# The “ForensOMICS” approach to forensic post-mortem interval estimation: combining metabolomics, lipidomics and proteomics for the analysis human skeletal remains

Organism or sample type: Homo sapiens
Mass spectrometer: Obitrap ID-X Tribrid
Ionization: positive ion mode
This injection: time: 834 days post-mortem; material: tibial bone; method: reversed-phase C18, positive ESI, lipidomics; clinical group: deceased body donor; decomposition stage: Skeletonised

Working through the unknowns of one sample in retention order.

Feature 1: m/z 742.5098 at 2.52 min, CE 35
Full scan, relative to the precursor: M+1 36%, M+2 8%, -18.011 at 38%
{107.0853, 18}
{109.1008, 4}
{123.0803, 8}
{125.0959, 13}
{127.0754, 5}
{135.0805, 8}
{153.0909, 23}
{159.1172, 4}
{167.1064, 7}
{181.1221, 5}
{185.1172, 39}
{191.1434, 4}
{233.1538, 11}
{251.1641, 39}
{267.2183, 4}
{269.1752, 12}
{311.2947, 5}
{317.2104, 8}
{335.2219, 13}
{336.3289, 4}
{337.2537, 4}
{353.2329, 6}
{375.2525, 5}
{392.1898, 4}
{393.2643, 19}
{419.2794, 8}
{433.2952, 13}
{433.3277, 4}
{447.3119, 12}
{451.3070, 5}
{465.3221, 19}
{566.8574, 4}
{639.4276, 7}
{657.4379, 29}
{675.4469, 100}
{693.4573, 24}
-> Likely Nigericin, COC1CC(CC2CCC(C)C(C(C)C(=O)O)O2)OC2(OC(C)(C3CCC(C)(C4OC(C5OC(O)(CO)C(C)CC5C)CC4C)O3)CC2C)C1C or a close isomer (C40H68O11, [M+NH4]+).
Structure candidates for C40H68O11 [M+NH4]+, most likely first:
Nigericin, COC1CC(CC2CCC(C)C(C(C)C(=O)O)O2)OC2(OC(C)(C3CCC(C)(C4OC(C5OC(O)(CO)C(C)CC5C)CC4C)O3)CC2C)C1C 34%
Abierixin, COC1CC(CC(O)CCC(C)C=C(C)C(=O)O)OC2(OC(C)(C3CCC(C)(C4OC(C5OC(O)(CO)C(C)CC5C)CC4C)O3)CC2C)C1C 8%
other 58%
Peak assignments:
107.0853: C8H11+
109.1008: C8H13+
123.0803: C8H11O+
125.0959: C8H13O+
127.0754: C7H11O2+
135.0805: C9H11O+
153.0909: C9H13O2+
167.1064: C10H15O2+
181.1221: C11H17O2+
185.1172: C10H17O3+
233.1538: C15H21O2+
251.1641: C15H23O3+
269.1752: C15H25O4+
311.2947: C20H39O2+
317.2104: C20H29O3+
335.2219: C20H31O4+
353.2329: C20H33O5+
375.2525: C23H35O4+
393.2643: C23H37O5+
419.2794: C25H39O5+
433.2952: C26H41O5+
447.3119: C27H43O5+
465.3221: C27H45O6+
639.4276: C39H59O7+
657.4379: C39H61O8+
675.4469: C39H63O9+
693.4573: C39H65O10+

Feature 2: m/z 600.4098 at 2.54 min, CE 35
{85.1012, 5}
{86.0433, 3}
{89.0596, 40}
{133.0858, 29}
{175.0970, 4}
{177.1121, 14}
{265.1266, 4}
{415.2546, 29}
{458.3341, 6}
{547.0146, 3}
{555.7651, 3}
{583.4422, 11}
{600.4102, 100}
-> Fragments with one fitting formula: 89.0596 C4H9O2+, 85.1012 C6H13+. Possible markers: 89.0596 (polyethylene glycol unit). No confident formula. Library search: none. The spectrum may be mixed.

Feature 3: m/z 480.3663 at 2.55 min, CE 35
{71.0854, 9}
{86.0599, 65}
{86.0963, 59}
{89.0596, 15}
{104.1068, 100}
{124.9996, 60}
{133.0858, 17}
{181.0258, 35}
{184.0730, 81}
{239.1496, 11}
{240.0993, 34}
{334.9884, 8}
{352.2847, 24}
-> Reads as siloxane background ion. This scan alone may not settle the call.

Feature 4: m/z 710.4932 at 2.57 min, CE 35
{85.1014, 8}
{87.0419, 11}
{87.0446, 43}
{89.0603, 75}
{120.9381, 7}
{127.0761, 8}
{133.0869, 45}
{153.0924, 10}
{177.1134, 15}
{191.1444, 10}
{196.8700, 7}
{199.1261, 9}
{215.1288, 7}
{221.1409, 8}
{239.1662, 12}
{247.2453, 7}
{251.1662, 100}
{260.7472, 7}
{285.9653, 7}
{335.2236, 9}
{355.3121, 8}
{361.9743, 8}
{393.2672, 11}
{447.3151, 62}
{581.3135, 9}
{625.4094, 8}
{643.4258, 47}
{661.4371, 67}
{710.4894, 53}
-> Fragments with one fitting formula: 87.0446 C4H7O2+, 85.1014 C6H13+. No confident formula. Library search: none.

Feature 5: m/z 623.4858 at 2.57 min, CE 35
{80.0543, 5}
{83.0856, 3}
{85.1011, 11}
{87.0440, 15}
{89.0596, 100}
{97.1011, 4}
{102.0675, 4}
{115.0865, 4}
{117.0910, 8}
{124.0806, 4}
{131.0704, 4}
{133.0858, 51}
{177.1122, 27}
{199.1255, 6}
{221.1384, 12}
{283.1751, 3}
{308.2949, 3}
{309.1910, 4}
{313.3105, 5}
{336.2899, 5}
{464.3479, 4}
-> Fragments with one fitting formula: 117.0910 C6H13O2+, 89.0596 C4H9O2+, 87.0440 C4H7O2+, 85.1011 C6H13+. Possible markers: 89.0596 (polyethylene glycol unit). No confident formula. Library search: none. The spectrum may be mixed.

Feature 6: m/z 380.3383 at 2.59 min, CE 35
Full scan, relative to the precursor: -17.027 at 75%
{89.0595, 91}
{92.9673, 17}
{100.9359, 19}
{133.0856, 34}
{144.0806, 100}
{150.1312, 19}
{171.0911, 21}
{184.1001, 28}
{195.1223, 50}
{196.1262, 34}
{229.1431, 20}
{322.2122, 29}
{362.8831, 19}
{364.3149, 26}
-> Fragments with one fitting formula: 171.0911 C11H11N2+, 144.0806 C10H10N+, 89.0595 C4H9O2+. Possible markers: 89.0595 (polyethylene glycol unit). No confident formula. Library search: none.

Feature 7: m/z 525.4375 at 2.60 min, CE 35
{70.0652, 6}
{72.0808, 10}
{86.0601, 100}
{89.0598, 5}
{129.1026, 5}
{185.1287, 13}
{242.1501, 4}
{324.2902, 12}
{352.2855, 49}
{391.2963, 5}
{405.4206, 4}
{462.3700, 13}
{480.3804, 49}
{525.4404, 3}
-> Losses from the precursor: C2H7N to 480.3804. Fragments with one fitting formula: 129.1026 C6H13N2O+, 86.0601 C4H8NO+, 72.0808 C4H10N+, 70.0652 C4H8N+. Ranked ion formulas (unconfirmed): C29H57N4O4+ (score 0.34, explains 88%). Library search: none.

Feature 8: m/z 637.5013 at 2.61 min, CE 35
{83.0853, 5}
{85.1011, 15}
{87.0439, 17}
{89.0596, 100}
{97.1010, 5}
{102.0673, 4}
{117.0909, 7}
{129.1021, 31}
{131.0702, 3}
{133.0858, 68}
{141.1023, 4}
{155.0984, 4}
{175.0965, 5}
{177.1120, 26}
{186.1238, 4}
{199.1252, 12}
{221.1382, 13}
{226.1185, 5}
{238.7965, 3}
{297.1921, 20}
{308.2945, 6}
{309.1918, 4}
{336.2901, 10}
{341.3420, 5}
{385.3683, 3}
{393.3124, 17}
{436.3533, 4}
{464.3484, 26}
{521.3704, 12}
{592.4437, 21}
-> A weak lead: CerP 34:0;O3, C34H70NO7P, [M+H]+. What was isolated is the M+1 isotope of that ion. The spectrum may be mixed.

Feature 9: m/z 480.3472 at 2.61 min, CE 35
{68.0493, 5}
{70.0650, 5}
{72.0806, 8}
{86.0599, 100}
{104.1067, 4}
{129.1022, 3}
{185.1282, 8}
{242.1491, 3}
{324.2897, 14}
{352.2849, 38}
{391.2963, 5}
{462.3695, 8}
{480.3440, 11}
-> Ion formula probably C24H51NO6P+. This scan alone may not settle the call. The spectrum may be mixed.
Peak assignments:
68.0493: C4H6N+
70.0650: C4H8N+
72.0806: C4H10N+
86.0599: C4H8NO+
324.2897: C20H38NO2+
352.2849: C21H38NO3+
391.2963: C21H44O4P+
480.3440: C24H51NO6P+ precursor

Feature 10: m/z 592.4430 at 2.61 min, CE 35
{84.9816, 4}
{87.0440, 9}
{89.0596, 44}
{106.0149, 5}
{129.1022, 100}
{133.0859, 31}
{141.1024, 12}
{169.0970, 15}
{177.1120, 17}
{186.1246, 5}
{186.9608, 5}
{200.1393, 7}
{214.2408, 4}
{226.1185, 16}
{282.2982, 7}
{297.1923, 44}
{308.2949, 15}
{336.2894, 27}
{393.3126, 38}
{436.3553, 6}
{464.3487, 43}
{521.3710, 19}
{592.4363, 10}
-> Fragments with one fitting formula: 169.0970 C8H13N2O2+, 141.1024 C7H13N2O+, 129.1022 C6H13N2O+, 89.0596 C4H9O2+, 87.0440 C4H7O2+. Possible markers: 89.0596 (polyethylene glycol unit). No confident formula. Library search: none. The spectrum may be mixed.

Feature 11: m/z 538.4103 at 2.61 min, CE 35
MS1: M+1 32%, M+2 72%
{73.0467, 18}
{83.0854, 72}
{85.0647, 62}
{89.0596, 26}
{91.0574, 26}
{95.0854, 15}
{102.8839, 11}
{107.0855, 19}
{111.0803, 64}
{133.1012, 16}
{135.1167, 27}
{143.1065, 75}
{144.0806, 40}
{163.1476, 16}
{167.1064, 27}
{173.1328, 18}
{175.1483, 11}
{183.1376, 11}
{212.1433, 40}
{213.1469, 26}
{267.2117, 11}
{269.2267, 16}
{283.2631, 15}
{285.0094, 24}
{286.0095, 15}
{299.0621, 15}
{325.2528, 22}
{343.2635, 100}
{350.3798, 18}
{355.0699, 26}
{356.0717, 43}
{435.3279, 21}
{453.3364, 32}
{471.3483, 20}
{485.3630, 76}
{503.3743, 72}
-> Fragments with one fitting formula: 173.1328 C13H17+, 163.1476 C12H19+, 144.0806 C10H10N+, 143.1065 C8H15O2+, 135.1167 C10H15+, 111.0803 C7H11O+, 107.0855 C8H11+, 95.0854 C7H11+, 89.0596 C4H9O2+, 85.0647 C5H9O+, 83.0854 C6H11+. Possible markers: 89.0596 (polyethylene glycol unit). No confident formula. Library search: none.

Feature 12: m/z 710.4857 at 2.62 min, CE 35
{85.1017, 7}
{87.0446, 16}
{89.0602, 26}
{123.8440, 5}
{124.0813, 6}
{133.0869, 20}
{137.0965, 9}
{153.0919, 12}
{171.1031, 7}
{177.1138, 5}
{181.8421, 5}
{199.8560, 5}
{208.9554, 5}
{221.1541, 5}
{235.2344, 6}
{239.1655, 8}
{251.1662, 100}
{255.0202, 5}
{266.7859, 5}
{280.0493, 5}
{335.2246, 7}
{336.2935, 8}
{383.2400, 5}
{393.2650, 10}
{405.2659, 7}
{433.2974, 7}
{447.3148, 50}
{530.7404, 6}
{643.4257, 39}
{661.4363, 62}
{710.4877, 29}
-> Ion formula probably C39H68NO10+. Another ion of the same compound would help confirm this.

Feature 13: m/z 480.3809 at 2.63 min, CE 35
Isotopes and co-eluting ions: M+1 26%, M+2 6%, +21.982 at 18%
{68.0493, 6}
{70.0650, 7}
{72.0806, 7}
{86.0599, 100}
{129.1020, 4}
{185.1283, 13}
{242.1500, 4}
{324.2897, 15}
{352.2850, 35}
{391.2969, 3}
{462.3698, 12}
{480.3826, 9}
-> Ion formula probably C27H50N3O4+. This scan alone may not settle the call.
Peak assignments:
68.0493: C4H6N+
70.0650: C4H8N+
72.0806: C4H10N+
86.0599: C4H8NO+
129.1020: C6H13N2O+
185.1283: C9H17N2O2+
324.2897: C20H38NO2+
352.2850: C21H38NO3+
462.3698: C27H48N3O3+
480.3826: C27H50N3O4+ precursor

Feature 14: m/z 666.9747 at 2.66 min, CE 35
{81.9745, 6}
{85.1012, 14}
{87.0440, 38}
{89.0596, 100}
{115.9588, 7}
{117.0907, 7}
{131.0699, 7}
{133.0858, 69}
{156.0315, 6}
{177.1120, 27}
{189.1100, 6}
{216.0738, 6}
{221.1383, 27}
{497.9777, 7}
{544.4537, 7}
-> Fragments with one fitting formula: 131.0699 C6H11O3+, 117.0907 C6H13O2+, 89.0596 C4H9O2+, 87.0440 C4H7O2+, 85.1012 C6H13+. Possible markers: 89.0596 (polyethylene glycol unit). No confident formula. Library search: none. The spectrum may be mixed.

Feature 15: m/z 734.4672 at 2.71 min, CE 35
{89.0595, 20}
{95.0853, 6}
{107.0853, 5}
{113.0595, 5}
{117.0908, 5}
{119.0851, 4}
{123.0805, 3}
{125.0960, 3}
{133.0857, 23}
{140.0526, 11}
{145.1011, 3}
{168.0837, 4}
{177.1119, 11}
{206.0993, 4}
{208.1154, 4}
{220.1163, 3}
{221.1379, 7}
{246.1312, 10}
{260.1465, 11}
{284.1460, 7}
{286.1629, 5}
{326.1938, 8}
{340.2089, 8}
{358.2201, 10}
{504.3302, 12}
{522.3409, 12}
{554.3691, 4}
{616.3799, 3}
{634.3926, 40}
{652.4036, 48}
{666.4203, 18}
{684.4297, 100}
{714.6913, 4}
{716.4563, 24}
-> Fragments with one fitting formula: 95.0853 C7H11+, 89.0595 C4H9O2+. Possible markers: 89.0595 (polyethylene glycol unit). Ranked ion formulas (unconfirmed): C35H69NNaO13+ (score 0.30, explains 96%); C36H73NNaO8S2+ (score 0.12, explains 100%). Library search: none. The spectrum may be mixed.

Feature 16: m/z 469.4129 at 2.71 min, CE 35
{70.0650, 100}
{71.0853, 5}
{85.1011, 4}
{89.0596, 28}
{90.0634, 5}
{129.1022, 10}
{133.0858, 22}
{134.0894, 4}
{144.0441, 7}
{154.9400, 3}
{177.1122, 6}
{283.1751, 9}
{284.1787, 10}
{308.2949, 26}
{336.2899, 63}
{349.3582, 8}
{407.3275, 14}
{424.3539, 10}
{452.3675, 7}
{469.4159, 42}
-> Fragments with one fitting formula: 129.1022 C6H13N2O+, 89.0596 C4H9O2+, 70.0650 C4H8N+. Possible markers: 89.0596 (polyethylene glycol unit), 70.0650 (proline immonium). No confident formula. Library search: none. The spectrum may be mixed.
